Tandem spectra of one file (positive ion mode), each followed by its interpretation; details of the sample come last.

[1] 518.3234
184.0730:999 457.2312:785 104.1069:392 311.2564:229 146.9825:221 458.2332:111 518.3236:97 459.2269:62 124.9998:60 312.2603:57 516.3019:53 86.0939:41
Ion C26H49NO7P+, likely [M+H]+ of C26H48NO7P; structure open. Class: Glycerophospholipids. Confidence 0.84. Elutes at 367 s.
Assigned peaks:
  104.1069 C5H14NO+
  124.9998 C2H6O4P+
  146.9825 C4H4O4P+
  184.0730 C5H15NO4P+
  311.2564 C19H35O3+
  518.3236 C26H49NO7P+ (precursor)

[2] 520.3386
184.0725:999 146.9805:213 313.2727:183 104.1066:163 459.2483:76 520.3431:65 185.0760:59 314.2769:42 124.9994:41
Tentatively the lipid LPC 18:2 (C26H50NO7P, [M+H]+). Confidence 0.54. Elutes at 387 s.
Assigned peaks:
  104.1066 C5H14NO+
  124.9994 C2H6O4P+
  184.0725 C5H15NO4P+
  313.2727 C19H37O3+

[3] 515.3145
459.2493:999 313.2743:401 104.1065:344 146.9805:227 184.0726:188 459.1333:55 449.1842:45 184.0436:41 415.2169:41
Precursor loses C4H8 to 459.2493. Fragments with one fitting formula: 104.1065 C5H14NO+. Elutes at 397 s.

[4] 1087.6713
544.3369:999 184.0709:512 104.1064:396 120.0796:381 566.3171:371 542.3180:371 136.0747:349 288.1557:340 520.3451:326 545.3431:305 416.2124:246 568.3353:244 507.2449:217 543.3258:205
Composition C56H101N2O14P2+; not identified further. This scan alone may not settle the call. Elutes at 383 s.

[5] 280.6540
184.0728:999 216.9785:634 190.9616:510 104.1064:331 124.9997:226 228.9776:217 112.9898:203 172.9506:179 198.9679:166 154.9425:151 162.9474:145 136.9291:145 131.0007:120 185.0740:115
Unknown. Elutes at 404 s.

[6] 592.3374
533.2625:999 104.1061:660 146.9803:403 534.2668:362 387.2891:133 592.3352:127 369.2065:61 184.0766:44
Tentatively the lipid LPC 22:5 (C30H52NO7P, [M+Na]+). Confidence 0.55. Elutes at 391 s.
Assigned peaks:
  104.1061 C5H14NO+
  146.9803 C2H5NaO4P+
  533.2625 C27H43NaO7P+ (loss of C3H9N)
  592.3352 C30H52NNaO7P+ (precursor)

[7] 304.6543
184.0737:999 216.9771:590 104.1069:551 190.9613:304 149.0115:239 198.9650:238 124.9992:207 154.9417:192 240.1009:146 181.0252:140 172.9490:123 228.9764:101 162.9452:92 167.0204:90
Fragments with one fitting formula: 104.1069 C5H14NO+. Elutes at 390 s.

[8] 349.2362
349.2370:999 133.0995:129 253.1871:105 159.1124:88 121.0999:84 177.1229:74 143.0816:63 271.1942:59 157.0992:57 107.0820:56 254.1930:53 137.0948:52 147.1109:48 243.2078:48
Composition C21H33O4+; not identified further. Elutes at 402 s.

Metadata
Organism: Homo sapiens
Acquired on: maXis
Study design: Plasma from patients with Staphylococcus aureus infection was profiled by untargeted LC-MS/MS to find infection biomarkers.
Material: plasma
Dataset: S aureus infection biomarkers
Repository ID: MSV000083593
